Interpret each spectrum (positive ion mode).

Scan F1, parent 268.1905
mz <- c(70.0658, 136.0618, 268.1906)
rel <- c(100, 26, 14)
ion <- c("C4H8N+", NA, "C15H26NO3+ (precursor)")
C15H26NO3+; most likely C15H25NO3 as [M+H]+. No structure assigned. CE 27.5.

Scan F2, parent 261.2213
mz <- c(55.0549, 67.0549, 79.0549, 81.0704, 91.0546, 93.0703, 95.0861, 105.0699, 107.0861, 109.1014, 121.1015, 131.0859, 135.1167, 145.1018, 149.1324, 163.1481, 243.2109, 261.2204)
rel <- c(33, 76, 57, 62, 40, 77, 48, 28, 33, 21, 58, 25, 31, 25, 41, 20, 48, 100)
Mass differences fit H2O to 243.2109. Fragments with one fitting formula: 163.1481 C12H19+, 149.1324 C11H17+, 145.1018 C11H13+, 135.1167 C10H15+, 131.0859 C10H11+, 121.1015 C9H13+, 109.1014 C8H13+, 107.0861 C8H11+, 105.0699 C8H9+, 95.0861 C7H11+, 93.0703 C7H9+, 91.0546 C7H7+, 81.0704 C6H9+, 79.0549 C6H7+, 55.0549 C4H7+. CE 27.5.

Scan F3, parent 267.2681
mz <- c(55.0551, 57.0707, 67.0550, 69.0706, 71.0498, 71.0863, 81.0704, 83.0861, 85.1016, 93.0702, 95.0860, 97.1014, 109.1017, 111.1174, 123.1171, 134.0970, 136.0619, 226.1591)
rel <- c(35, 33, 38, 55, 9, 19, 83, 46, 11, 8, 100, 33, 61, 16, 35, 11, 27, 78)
ion <- c("C4H7+", "C4H9+", "C5H7+", "C5H9+", "C4H7O+", "C5H11+", "C6H9+", "C6H11+", "C6H13+", "C7H9+", "C7H11+", "C7H13+", "C8H13+", "C8H15+", "C9H15+", NA, NA, NA)
Tentatively the lipid FOH 18:2 (C18H34O, [M+H]+). CE 27.5.

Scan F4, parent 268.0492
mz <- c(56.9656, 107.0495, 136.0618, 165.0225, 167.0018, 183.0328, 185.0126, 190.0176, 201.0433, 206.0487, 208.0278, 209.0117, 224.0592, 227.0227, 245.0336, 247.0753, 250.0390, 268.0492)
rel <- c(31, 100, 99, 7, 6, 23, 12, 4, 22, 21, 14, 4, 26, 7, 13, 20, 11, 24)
Mass differences fit H2O to 250.0390, CO2 to 224.0592, C2H4O2 to 208.0278. Fragments with one fitting formula: 136.0618 C5H6N5+, 107.0495 C7H7O+. CE 27.5.

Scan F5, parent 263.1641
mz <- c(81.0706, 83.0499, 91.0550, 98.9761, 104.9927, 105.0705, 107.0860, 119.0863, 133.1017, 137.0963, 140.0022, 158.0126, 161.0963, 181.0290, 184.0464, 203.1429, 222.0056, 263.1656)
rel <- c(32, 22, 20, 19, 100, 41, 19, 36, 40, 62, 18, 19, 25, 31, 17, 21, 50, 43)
ion <- c("C6H9+", "C5H7O+", "C7H7+", NA, NA, "C8H9+", "C8H11+", "C9H11+", "C10H13+", "C9H13O+", NA, NA, "C11H13O+", NA, NA, "C14H19O+ loss of C2H4O2", NA, "C16H23O3+ (precursor)")
Ion formula C16H23O3+; adduct and structure open. CE 27.5.

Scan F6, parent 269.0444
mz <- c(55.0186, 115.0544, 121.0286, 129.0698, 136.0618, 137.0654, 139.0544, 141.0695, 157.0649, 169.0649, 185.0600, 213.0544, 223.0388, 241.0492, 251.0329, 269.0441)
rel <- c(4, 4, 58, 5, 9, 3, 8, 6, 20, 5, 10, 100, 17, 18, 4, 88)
ion <- c(NA, NA, "C7H5O2+", NA, NA, NA, "C11H7+", NA, NA, "C12H9O+ loss of C3O4", "C12H9O2+ loss of C3O3", "C13H9O3+ loss of C2O2", NA, "C14H9O4+ loss of CO", NA, "C15H9O5+ (precursor)")
C15H9O5+; most likely C15H8O5 as [M+H]+. No structure assigned. CE 27.5.

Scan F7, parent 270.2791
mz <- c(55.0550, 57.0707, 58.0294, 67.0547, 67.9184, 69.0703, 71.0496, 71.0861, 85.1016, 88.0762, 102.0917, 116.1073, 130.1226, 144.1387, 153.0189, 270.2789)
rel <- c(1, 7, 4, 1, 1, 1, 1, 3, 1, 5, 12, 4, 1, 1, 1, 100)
ion <- c("C4H7+", "C4H9+", "C2H4NO+", "C5H7+", NA, "C5H9+", "C4H7O+", "C5H11+", "C6H13+", "C4H10NO+", "C5H12NO+", "C6H14NO+", "C7H16NO+", "C8H18NO+", NA, "C17H36NO+ (precursor)")
Tentatively Heptadecanamide, CCCCCCCCCCCCCCCCC(N)=O or a related isomer (C17H35NO, [M+H]+). Likely class: Fatty Acyls. CE 27.5.
Chance of each structure for C17H35NO [M+H]+: Heptadecanamide, CCCCCCCCCCCCCCCCC(N)=O 56% | not listed 44%

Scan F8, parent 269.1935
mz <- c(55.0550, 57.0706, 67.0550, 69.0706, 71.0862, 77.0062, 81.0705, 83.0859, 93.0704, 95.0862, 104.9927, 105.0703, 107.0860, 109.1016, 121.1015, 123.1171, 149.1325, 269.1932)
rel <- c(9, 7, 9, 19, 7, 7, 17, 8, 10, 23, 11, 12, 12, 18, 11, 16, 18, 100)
Fragments with one fitting formula: 149.1325 C11H17+, 123.1171 C9H15+, 121.1015 C9H13+, 109.1016 C8H13+, 107.0860 C8H11+, 95.0862 C7H11+, 93.0704 C7H9+, 83.0859 C6H11+, 81.0705 C6H9+, 71.0862 C5H11+, 69.0706 C5H9+. Candidate ion formulas, none certain: C16H29OS+, score 0.37. CE 27.5.

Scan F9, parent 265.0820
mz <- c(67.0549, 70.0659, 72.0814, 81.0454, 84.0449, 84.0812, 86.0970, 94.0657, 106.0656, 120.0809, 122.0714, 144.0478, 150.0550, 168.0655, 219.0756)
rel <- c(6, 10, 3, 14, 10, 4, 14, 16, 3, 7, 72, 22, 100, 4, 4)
ion <- c("C5H7+", "C4H8N+", NA, "C4H5N2+", "C4H6NO+", NA, NA, "C6H8N+", NA, "C8H10N+", NA, NA, "C8H8NO2+", NA, NA)
Tentative composition C12H13N2O5+. CE 27.5.

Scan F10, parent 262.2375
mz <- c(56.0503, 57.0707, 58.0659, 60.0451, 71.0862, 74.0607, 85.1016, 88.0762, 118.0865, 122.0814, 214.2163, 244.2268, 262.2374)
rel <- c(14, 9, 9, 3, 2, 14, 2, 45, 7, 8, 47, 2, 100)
ion <- c("C3H6N+", "C4H9+", "C3H8N+", "C2H6NO+", "C5H11+", "C3H8NO+", NA, "C4H10NO+", "C5H12NO2+", "C4H12NO3+", "C13H28NO+ loss of CH4O2", "C14H30NO2+ loss of H2O", "C14H32NO3+ (precursor)")
Tentatively N,N-bis(2-hydroxyethyl)decan-1-amine oxide, CCCCCCCCCC[N+]([O-])(CCO)CCO or a related isomer (C14H31NO3, [M+H]+). CE 27.5.
Chance of each structure for C14H31NO3 [M+H]+: N,N-bis(2-hydroxyethyl)decan-1-amine oxide, CCCCCCCCCC[N+]([O-])(CCO)CCO 64% | not listed 36%

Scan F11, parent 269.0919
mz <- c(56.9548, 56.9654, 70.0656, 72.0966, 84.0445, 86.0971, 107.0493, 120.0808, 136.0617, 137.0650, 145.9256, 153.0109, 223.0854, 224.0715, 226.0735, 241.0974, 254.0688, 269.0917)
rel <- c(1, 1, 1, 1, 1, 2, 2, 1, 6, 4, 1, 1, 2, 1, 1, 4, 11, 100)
ion <- c(NA, NA, NA, NA, "C4H6NO+", NA, "C7H7O+", NA, NA, NA, NA, NA, NA, "C14H10NO2+ loss of CH3NO", "C13H10N2O2+•", "C14H13N2O2+ loss of CO", "C14H10N2O3+•", "C15H13N2O3+ (precursor)")
Tentative composition C15H13N2O3+. CE 27.5.
Chance of each structure for C15H12N2O3 [M+H]+: Disperse Red 11, COc1cc(N)c2c(c1N)C(=O)c1ccccc1C2=O 11% | not listed 89%

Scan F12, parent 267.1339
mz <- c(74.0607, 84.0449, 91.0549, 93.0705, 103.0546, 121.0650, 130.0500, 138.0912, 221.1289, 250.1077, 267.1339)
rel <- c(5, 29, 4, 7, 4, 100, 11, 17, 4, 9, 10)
ion <- c("C3H8NO+", "C4H6NO+", NA, "C7H9+", "C8H7+", "C8H9O+ from *CCc1ccc(O)cc1", "C5H8NO3+ from *C(=O)CCC(N)C(=O)O", "C8H12NO+ from *NCCc1ccc(O)cc1", "C12H17N2O2+ loss of CH2O2", "C13H16NO4+ loss of NH3", "C13H19N2O4+ (precursor)")
[M+H]+ of C13H18N2O4, probably gamma-glutamyltyramine, NC(CCC(=O)NCCc1ccc(O)cc1)C(=O)O. Likely class: Carboxylic acids and derivatives. CE 27.5.
Chance of each structure for C13H18N2O4 [M+H]+: gamma-glutamyltyramine, NC(CCC(=O)NCCc1ccc(O)cc1)C(=O)O 71% | NC(=O)CCC(NCCc1ccc(O)cc1)C(=O)O 3% | not listed 26%

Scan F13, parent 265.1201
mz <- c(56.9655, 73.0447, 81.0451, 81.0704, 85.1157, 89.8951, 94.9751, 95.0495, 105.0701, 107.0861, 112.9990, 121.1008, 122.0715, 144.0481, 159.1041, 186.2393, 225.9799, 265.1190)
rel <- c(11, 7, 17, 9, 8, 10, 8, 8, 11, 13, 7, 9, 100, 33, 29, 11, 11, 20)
Fragments with one fitting formula: 122.0715 C6H8N3+, 107.0861 C8H11+, 105.0701 C8H9+, 95.0495 C6H7O+, 81.0704 C6H9+, 81.0451 C4H5N2+. CE 27.5.

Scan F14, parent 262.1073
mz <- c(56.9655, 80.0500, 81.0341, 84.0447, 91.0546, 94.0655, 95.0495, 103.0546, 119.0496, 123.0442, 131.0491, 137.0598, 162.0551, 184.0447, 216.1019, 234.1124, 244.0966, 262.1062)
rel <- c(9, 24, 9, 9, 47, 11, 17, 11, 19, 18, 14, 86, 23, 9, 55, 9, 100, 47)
ion <- c(NA, "C5H6N+", "C5H5O+", "C4H6NO+", "C7H7+", "C6H8N+", "C6H7O+", "C8H7+", "C8H7O+", "C7H7O2+", "C9H7O+", "C8H9O2+", "C9H8NO2+", NA, "C13H14NO2+ loss of CH2O2", "C13H16NO3+ loss of CO", "C14H14NO3+ loss of H2O", "C14H16NO4+ (precursor)")
C14H16NO4+; most likely C14H15NO4 as [M+H]+. No structure assigned. CE 27.5.
Chance of each structure for C14H15NO4 [M+H]+: O=Cc1ccc(CO)n1CCc1ccc(O)c(O)c1 32% | not listed 68%

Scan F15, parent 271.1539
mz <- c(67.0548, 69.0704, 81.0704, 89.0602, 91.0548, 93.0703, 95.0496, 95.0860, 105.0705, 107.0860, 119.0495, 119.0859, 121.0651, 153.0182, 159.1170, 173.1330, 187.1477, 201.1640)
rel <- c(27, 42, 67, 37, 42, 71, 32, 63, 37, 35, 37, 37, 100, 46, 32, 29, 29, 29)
ion <- c("C5H7+", "C5H9+", "C6H9+", "C4H9O2+", "C7H7+", "C7H9+", "C6H7O+", "C7H11+", "C8H9+", "C8H11+", "C8H7O+", "C9H11+", "C8H9O+", NA, "C12H15+", "C13H17+ loss of CH6O5", NA, NA)
C14H23O5+; most likely C14H22O5 as [M+H]+. No structure assigned. CE 27.5.

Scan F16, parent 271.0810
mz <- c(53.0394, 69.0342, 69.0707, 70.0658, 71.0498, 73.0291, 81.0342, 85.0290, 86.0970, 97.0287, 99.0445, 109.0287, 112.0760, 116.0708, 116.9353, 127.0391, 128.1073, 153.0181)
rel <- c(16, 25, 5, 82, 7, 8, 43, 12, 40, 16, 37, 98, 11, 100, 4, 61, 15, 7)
Mass differences fit C6H10O5 to 109.0287. Fragments with one fitting formula: 127.0391 C6H7O3+, 116.0708 C5H10NO2+, 112.0760 C6H10NO+, 109.0287 C6H5O2+, 99.0445 C5H7O2+, 97.0287 C5H5O2+, 85.0290 C4H5O2+, 81.0342 C5H5O+, 73.0291 C3H5O2+, 71.0498 C4H7O+, 70.0658 C4H8N+. CE 27.5.

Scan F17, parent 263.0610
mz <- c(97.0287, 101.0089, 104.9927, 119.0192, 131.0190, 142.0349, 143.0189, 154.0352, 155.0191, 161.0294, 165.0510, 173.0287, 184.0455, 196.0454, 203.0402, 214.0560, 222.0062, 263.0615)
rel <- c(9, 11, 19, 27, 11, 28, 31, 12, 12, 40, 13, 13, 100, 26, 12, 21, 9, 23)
Mass differences fit C2H4O2 to 203.0402, C5H8O4 to 131.0190, C6H10O5 to 101.0089. CE 27.5.

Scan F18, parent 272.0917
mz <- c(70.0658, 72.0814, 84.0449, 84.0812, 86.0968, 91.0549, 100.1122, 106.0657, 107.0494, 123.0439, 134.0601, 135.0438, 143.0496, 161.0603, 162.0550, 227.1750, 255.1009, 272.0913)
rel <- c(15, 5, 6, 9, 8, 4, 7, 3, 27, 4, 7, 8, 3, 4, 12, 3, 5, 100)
ion <- c("C4H8N+", NA, "C4H6NO+", NA, NA, "C7H7+", NA, "C7H8N+", "C7H7O+", "C7H7O2+", "C8H8NO+", "C8H7O2+", "C10H7O+", "C10H9O2+", "C9H8NO2+", NA, NA, "C15H14NO4+ (precursor)")
Tentative composition C15H14NO4+. CE 27.5.

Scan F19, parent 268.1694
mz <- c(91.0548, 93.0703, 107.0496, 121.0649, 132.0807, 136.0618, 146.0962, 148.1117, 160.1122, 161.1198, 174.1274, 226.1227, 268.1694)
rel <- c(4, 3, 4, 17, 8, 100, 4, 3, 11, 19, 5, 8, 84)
Tentative composition C18H22NO+. CE 27.5.

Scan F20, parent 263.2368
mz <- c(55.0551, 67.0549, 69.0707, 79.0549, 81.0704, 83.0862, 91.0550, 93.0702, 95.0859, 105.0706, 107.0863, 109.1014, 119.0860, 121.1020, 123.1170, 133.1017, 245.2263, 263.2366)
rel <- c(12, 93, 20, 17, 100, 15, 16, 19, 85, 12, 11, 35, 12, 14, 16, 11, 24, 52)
ion <- c("C4H7+", "C5H7+", "C5H9+", "C6H7+", "C6H9+", "C6H11+", "C7H7+", "C7H9+", "C7H11+", "C8H9+", "C8H11+", "C8H13+", "C9H11+", "C9H13+", "C9H15+", "C10H13+", "C18H29+ loss of H2O", "C18H31O+ (precursor)")
Ion formula C18H31O+; adduct and structure open. Likely class: Fatty Acyls. CE 27.5.

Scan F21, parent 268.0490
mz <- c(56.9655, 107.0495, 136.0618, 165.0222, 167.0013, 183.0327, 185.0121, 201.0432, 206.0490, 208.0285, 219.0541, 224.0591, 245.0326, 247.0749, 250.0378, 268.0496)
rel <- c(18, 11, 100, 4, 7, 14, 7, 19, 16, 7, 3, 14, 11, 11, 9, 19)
Mass differences fit CO2 to 224.0591. Fragments with one fitting formula: 136.0618 C5H6N5+, 107.0495 C7H7O+. CE 27.5.

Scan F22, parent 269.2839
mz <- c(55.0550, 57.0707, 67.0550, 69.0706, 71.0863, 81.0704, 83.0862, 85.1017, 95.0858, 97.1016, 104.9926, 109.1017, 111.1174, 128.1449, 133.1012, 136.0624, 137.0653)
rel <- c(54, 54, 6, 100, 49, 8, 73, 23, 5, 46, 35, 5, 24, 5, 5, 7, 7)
ion <- c("C4H7+", "C4H9+", "C5H7+", "C5H9+", "C5H11+", "C6H9+", "C6H11+", "C6H13+", "C7H11+", "C7H13+", NA, "C8H13+", "C8H15+", NA, NA, NA, NA)
Tentatively the lipid FOH 18:1 (C18H36O, [M+H]+). CE 27.5.

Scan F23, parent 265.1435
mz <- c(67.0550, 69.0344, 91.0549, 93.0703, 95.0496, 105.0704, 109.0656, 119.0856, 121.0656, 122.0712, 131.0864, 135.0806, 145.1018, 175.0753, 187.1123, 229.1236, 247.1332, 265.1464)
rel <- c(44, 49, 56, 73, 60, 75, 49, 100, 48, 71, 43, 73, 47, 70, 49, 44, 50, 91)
Mass differences fit H2O to 247.1332, 2 H2O to 229.1236, C6H10O4 to 119.0856. Fragments with one fitting formula: 145.1018 C11H13+, 135.0806 C9H11O+, 122.0712 C6H8N3+, 121.0656 C8H9O+, 119.0856 C9H11+, 109.0656 C7H9O+, 105.0704 C8H9+, 95.0496 C6H7O+, 93.0703 C7H9+, 91.0549 C7H7+. CE 27.5.

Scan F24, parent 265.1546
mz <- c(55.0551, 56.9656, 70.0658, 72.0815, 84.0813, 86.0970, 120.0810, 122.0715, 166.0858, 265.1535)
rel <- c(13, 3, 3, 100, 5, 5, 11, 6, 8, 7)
ion <- c("C4H7+", NA, NA, "C4H10N+", "C5H10N+", "C5H12N+", "C8H10N+", NA, "C9H12NO2+ loss of C5H9NO", "C14H21N2O3+ (precursor)")
Likely Valylphenylalanine, CC(C)C(N)C(=O)NC(Cc1ccccc1)C(=O)O or a close isomer (C14H20N2O3, [M+H]+). Likely class: Carboxylic acids and derivatives. CE 27.5.
Chance of each structure for C14H20N2O3 [M+H]+: Valylphenylalanine, CC(C)C(N)C(=O)NC(Cc1ccccc1)C(=O)O 76% | not listed 24%

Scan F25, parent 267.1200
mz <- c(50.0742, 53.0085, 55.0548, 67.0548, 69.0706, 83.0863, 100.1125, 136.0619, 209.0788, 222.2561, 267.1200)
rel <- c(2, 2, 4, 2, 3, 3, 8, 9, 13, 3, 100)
Candidate ion formulas, none certain: C10H15N6O3+, score 0.54. Top candidate: [M+H]+ of C10H14N6O3. Assuming C10H15N6O3+: main product ions: 209.0788 C7H9N6O2+, 136.0619 C5H6N5+, 83.0863 C6H11+, 69.0706 C5H9+, 67.0548 C5H7+, 55.0548 C4H7+. CE 27.5.

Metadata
Species named by the depositors: Marchantia polymorpha
Mass spectrometer: Q Exactive
Data set: Reference metabolome of Marchantia polymorpha, several tissues, redundant spectra removed
